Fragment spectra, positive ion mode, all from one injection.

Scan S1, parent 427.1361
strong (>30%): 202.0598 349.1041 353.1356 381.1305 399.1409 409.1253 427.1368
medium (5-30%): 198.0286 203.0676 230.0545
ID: Reads as calcium adduct ion (CaC15H28N2O8Na+). Observed at 4.0 min.

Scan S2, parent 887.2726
strong (>30%): 229.0469 [C11H10NaO4+] 437.1203 [C22H22NaO8+] 455.1309 [C22H24NaO9+]
medium (5-30%): 197.0208 [C10H6NaO3+] 198.0287 [C10H7NaO3+•] 199.0369 [C10H8NaO3+] 231.0624 [C11H12NaO4+] 373.0677 [C20H14NaO6+] 405.0940 [C21H18NaO7+] 423.1046 [C21H20NaO8+]
ID: Ion formula probably C44H48NaO18+. Observed at 4.1 min.

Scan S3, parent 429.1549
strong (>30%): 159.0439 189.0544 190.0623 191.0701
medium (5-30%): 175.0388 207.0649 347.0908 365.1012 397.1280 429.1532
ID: Reads as calcium adduct ion (CaC16H34O8Cl+). Observed at 4.1 min.

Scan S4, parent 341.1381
strong (>30%): 291.1011 [C19H15O3+] 309.1114
medium (5-30%): 207.1173 [C16H15+] 213.1273 [C15H17O+] 235.1115 [C17H15O+] 263.1064 [C18H15O2+] 281.1169 [C18H17O3+] 323.1278 [C20H19O4+] 327.1217 341.1385 [C20H21O5+ (precursor)]
ID: Likely formula C20H20O5 ([M+H]+, ion C20H21O5+). Observed at 4.3 min.

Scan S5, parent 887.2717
strong (>30%): 229.0470 [C11H10NaO4+] 437.1204 [C22H22NaO8+] 455.1309 [C22H24NaO9+]
medium (5-30%): 197.0208 [C10H6NaO3+] 198.0289 199.0364 [C10H8NaO3+] 231.0626 [C11H12NaO4+] 373.0687 [C20H14NaO6+] 405.0947 [C21H18NaO7+] 423.1051 [C21H20NaO8+]
ID: Ion formula probably C44H48NaO18+. Observed at 4.4 min.

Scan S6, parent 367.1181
strong (>30%): 289.0851 335.0910 [C20H15O5+]
medium (5-30%): 221.0961 [C16H13O+] 233.0957 [C17H13O+] 249.0904 [C17H13O2+] 261.0904 279.1016 [C18H15O3+] 307.0959 [C19H15O4+] 317.0809 [C20H13O4+] 353.1017 [C20H17O6+]
ID: Likely formula C21H18O6 ([M+H]+, ion C21H19O6+). Observed at 4.0 min.

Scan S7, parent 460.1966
strong (>30%): 189.0543 [C11H9O3+] 191.0702 [C11H11O3+] 365.1024 [C21H17O6+] 397.1275 [C22H21O7+]
medium (5-30%): 131.0495 [C9H7O+] 159.0443 [C10H7O2+] 175.0392 [C10H7O3+] 190.0625 [C11H10O3+•] 383.1149 397.1774
ID: Likely formula C24H26O8 ([M+NH4]+, ion C24H30NO8+). Observed at 4.4 min.

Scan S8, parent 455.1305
strong (>30%): 229.0469 [C11H10NaO4+]
medium (5-30%): 197.0207 [C10H6NaO3+] 198.0286 [C10H7NaO3+•] 199.0365 [C10H8NaO3+] 231.0624 [C11H12NaO4+] 373.0677 405.0938 423.1046 [C21H20NaO8+] 437.1203 [C22H22NaO8+] 455.1306 [C22H24NaO9+ (precursor)]
ID: Ion formula probably C22H24NaO9+. Observed at 4.4 min.

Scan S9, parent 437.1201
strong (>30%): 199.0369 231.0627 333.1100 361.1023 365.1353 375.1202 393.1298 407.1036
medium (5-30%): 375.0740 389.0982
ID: Ion formula probably C22H22NaO8+. Observed at 4.3 min.

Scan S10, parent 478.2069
strong (>30%): 191.0701 [C11H11O3+] 397.1278 [C22H21O7+] 415.1382 [C22H23O8+]
medium (5-30%): 159.0439 [C10H7O2+] 189.0545 [C11H9O3+] 190.0625 [C11H10O3+•] 207.0653 [C11H11O4+] 365.1013 [C21H17O6+]
weak (<5%): 131.0494 253.0453
ID: Likely formula C24H28O9 ([M+NH4]+, ion C24H32NO9+). Observed at 4.4 min.

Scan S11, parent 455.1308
strong (>30%): 229.0469 [C11H10NaO4+] 437.1202 [C22H22NaO8+]
medium (5-30%): 197.0208 [C10H6NaO3+] 198.0286 [C10H7NaO3+•] 199.0365 [C10H8NaO3+] 231.0625 [C11H12NaO4+] 373.0680 405.0938 423.1042 [C21H20NaO8+] 455.1309 [C22H24NaO9+ (precursor)]
ID: Ion formula probably C22H24NaO9+. Observed at 4.1 min.

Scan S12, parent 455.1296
strong (>30%): 198.0286 [C10H7NaO3+•] 229.0469 [C11H10NaO4+] 231.0626 [C11H12NaO4+]
medium (5-30%): 197.0207 [C10H6NaO3+] 373.0682 377.0989 [C20H18NaO6+] 405.0938 423.1046 [C21H20NaO8+] 437.1209 [C22H22NaO8+] 455.1305 [C22H24NaO9+ (precursor)]
ID: Ion formula probably C22H24NaO9+. Observed at 4.0 min.

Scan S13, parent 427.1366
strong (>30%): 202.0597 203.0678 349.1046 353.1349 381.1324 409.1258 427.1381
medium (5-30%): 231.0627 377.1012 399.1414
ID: Reads as calcium adduct ion (CaC15H28N2O8Na+). Observed at 4.1 min.

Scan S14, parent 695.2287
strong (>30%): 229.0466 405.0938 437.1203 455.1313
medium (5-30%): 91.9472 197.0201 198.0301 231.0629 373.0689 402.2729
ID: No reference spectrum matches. Tentative formulas, best first: C32H43N2O11S2+ 0.08. Observed at 4.4 min.

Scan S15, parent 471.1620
strong (>30%): 177.0542 [C10H9O3+] 191.0701 [C11H11O3+] 199.0362 [C10H8NaO3+] 223.0960 [C12H15O4+] 231.0626 [C11H12NaO4+] 471.1620 [C23H28NaO9+ (precursor)]
medium (5-30%): 131.0492 [C9H7O+] 159.0439 [C10H7O2+] 213.0510 245.0207
ID: Ion formula probably C23H28NaO9+. Another ion of the same compound would help confirm this. Observed at 4.3 min.

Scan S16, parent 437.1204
strong (>30%): 437.1204 [C22H22NaO8+ (precursor)]
medium (5-30%): 198.0284 [C10H7NaO3+•] 229.0471 [C11H10NaO4+] 373.0677 405.0953 [C21H18NaO7+]
weak (<5%): 197.0211 [C10H6NaO3+] 199.0373 [C10H8NaO3+] 230.0554 [C11H11NaO4+•] 231.0621 377.0993 [C20H18NaO6+]
ID: Likely formula C22H22O8 ([M+Na]+, ion C22H22NaO8+). Observed at 4.0 min.

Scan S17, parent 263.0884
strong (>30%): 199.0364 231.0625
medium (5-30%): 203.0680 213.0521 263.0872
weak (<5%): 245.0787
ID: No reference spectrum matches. Tentative formulas, best first: C12H16NaO5+ 0.23; C9H20KO6+ 0.17. Neutral losses: CH4O to 231.0625. Observed at 4.1 min.

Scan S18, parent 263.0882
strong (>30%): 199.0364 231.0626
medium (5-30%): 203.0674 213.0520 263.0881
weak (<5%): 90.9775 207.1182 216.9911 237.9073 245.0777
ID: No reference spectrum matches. Tentative formulas, best first: C10H19N2O2S2+ 0.13. Neutral losses: CH4O to 231.0626, C2H4O2 to 203.0674. Observed at 4.3 min.

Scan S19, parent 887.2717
strong (>30%): 229.0469 [C11H10NaO4+] 437.1201 [C22H22NaO8+] 455.1307 [C22H24NaO9+]
medium (5-30%): 197.0207 [C10H6NaO3+] 198.0284 199.0363 [C10H8NaO3+] 231.0625 [C11H12NaO4+] 373.0679 [C20H14NaO6+] 405.0939 [C21H18NaO7+] 423.1047 [C21H20NaO8+]
ID: Ion formula probably C44H48NaO18+. Observed at 4.3 min.

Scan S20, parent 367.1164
strong (>30%): 189.0545 [C11H9O3+] 223.1112 [C16H15O+] 233.0956 [C17H13O+] 261.0902 279.1006 289.0856 [C19H13O3+] 307.0959 [C19H15O4+] 317.0804 [C20H13O4+] 335.0906
medium (5-30%): 291.1010 [C19H15O3+]
ID: The ion is C21H19O6+. Observed at 4.2 min.

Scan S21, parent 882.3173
strong (>30%): 191.0701 [C11H11O3+] 397.1278 [C22H21O7+] 415.1381 [C22H23O8+]
medium (5-30%): 159.0440 [C10H7O2+] 189.0543 [C11H9O3+] 365.1017 [C21H17O6+]
weak (<5%): 190.0621 207.0657 492.2051 502.7451
ID: Ion formula probably C44H52NO18+. Another ion of the same compound would help confirm this. Observed at 4.2 min.

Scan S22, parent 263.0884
strong (>30%): 199.0365 231.0626 [C11H12NaO4+]
medium (5-30%): 203.0678 [C10H12NaO3+] 213.0519 263.0872 [C12H16NaO5+ (precursor)]
weak (<5%): 90.9771 182.8145 199.0097 237.9091 245.0789
ID: Ion formula probably C12H16NaO5+. Another ion of the same compound would help confirm this. Observed at 4.4 min.

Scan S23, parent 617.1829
strong (>30%): 229.0470 [C11H10NaO4+] 437.1204 [C22H22NaO8+]
medium (5-30%): 191.0706 [C11H11O3+] 197.0208 [C10H6NaO3+] 198.0286 199.0366 [C10H8NaO3+] 231.0625 [C11H12NaO4+] 373.0679 405.0950 [C21H18NaO7+]
weak (<5%): 377.0988 [C20H18NaO6+]
ID: Likely formula C28H34O14 ([M+Na]+, ion C28H34NaO14+). Observed at 4.2 min.

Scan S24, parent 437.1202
strong (>30%): 229.0469 [C11H10NaO4+] 437.1203 [C22H22NaO8+ (precursor)]
medium (5-30%): 197.0207 [C10H6NaO3+] 198.0284 [C10H7NaO3+•] 199.0361 [C10H8NaO3+] 231.0632 [C11H12NaO4+] 261.0730 [C12H14NaO5+] 373.0681 377.0986 405.0941 [C21H18NaO7+]
ID: Likely formula C22H22O8 ([M+Na]+, ion C22H22NaO8+). Observed at 4.1 min.

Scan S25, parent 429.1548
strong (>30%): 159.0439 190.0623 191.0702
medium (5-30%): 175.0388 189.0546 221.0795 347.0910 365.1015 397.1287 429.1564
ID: Reads as calcium adduct ion (CaC16H34O8Cl+). Observed at 4.2 min.

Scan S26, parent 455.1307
strong (>30%): 229.0470 [C11H10NaO4+] 437.1203 [C22H22NaO8+]
medium (5-30%): 197.0209 [C10H6NaO3+] 198.0286 [C10H7NaO3+•] 199.0365 [C10H8NaO3+] 231.0626 [C11H12NaO4+] 373.0678 405.0941 423.1046 [C21H20NaO8+] 455.1307 [C22H24NaO9+ (precursor)]
ID: Ion formula probably C22H24NaO9+. Observed at 4.3 min.

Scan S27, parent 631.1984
strong (>30%): 217.0831 [C11H14NaO3+] 245.0780 [C12H14NaO4+] 451.1364 [C23H24NaO8+]
medium (5-30%): 177.0540 [C10H9O3+] 213.0515 [C11H10NaO3+] 229.0468 [C11H10NaO4+]
weak (<5%): 123.0441 [C7H7O2+] 139.0389 203.0522 599.1769
ID: Likely formula C29H36O14 ([M+Na]+, ion C29H36NaO14+). Observed at 4.3 min.

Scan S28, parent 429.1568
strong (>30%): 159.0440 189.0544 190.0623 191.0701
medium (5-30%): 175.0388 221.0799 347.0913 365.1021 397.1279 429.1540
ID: Reads as calcium adduct ion (CaC16H34O8Cl+). Observed at 4.3 min.

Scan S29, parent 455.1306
strong (>30%): 229.0470 [C11H10NaO4+]
medium (5-30%): 197.0208 [C10H6NaO3+] 198.0286 [C10H7NaO3+•] 199.0366 [C10H8NaO3+] 231.0625 [C11H12NaO4+] 373.0677 405.0941 423.1049 [C21H20NaO8+] 437.1201 [C22H22NaO8+] 455.1308 [C22H24NaO9+ (precursor)]
ID: Ion formula probably C22H24NaO9+. Observed at 4.4 min.

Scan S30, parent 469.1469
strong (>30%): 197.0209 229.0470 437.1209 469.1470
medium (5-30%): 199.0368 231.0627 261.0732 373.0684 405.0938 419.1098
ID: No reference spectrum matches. Tentative formulas, best first: C23H26NaO9+ 0.59. Top candidate: [M+Na]+ of C23H26O9. Under C23H26NaO9+: fragment formulas: 437.1209 C22H22NaO8+, 261.0732 C12H14NaO5+, 231.0627 C11H12NaO4+, 229.0470 C11H10NaO4+, 199.0368 C10H8NaO3+, 197.0209 C10H6NaO3+. Neutral losses: CH4O to 437.1209. Observed at 4.2 min.

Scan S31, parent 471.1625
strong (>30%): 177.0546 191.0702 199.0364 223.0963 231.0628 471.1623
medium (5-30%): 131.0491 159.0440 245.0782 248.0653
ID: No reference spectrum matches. Tentative formulas, best first: C23H28NaO9+ 0.60. Top candidate: [M+Na]+ of C23H28O9. Under C23H28NaO9+: assigned ions: 245.0782 C12H14NaO4+, 231.0628 C11H12NaO4+, 223.0963 C12H15O4+, 199.0364 C10H8NaO3+, 191.0702 C11H11O3+, 177.0546 C10H9O3+, 159.0440 C10H7O2+, 131.0491 C9H7O+. Observed at 4.4 min.

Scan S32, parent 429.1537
strong (>30%): 159.0439 [C10H7O2+] 189.0545 [C11H9O3+] 190.0623 [C11H10O3+•] 191.0701 [C11H11O3+] 429.1533 [C23H25O8+ (precursor)]
medium (5-30%): 175.0388 [C10H7O3+] 221.0797 347.0909 [C21H15O5+] 365.1017 [C21H17O6+] 397.1282 [C22H21O7+]
ID: Likely formula C23H24O8 ([M+H]+, ion C23H25O8+). Observed at 4.4 min.
Chance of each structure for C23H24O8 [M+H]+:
  COC(=O)C=Cc1ccc(OCOc2ccc(C=CC(=O)OC)cc2OC)c(OC)c1 0.18
  COC(=O)C=Cc1cc(OC)c2c(c1)C(C(=O)OC)C(c1ccc(OC)c(OC)c1)O2 0.07
  none of these 0.75

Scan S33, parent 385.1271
strong (>30%): 163.0390 [C9H7O3+] 191.0701 [C11H11O3+] 293.0806 [C18H13O4+] 307.0959 [C19H15O4+] 325.1063 335.0897
medium (5-30%): 189.0541 [C11H9O3+] 265.0854 [C17H13O3+] 321.0759 [C19H13O5+] 353.1016 [C20H17O6+]
ID: The ion is C21H21O7+. This scan alone may not settle the call. Observed at 4.5 min.

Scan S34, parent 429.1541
strong (>30%): 159.0439 [C10H7O2+] 189.0545 [C11H9O3+] 190.0623 [C11H10O3+•] 191.0701 [C11H11O3+]
medium (5-30%): 175.0388 [C10H7O3+] 221.0801 347.0905 365.1016 [C21H17O6+] 397.1282 [C22H21O7+] 429.1524 [C23H25O8+ (precursor)]
ID: Likely formula C23H24O8 ([M+H]+, ion C23H25O8+). Observed at 4.5 min.
Chance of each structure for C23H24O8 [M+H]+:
  COC(=O)C=Cc1ccc(OCOc2ccc(C=CC(=O)OC)cc2OC)c(OC)c1 0.18
  COC(=O)C=Cc1cc(OC)c2c(c1)C(C(=O)OC)C(c1ccc(OC)c(OC)c1)O2 0.07
  none of these 0.75

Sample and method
Organism or sample type: Stachytarpheta cayennensis
Acquired on: Q Exactive
Extract: methanol-water (4:1)
Latitude and longitude as deposited: 21.59 N, 157.96 W
Material: plant
Method: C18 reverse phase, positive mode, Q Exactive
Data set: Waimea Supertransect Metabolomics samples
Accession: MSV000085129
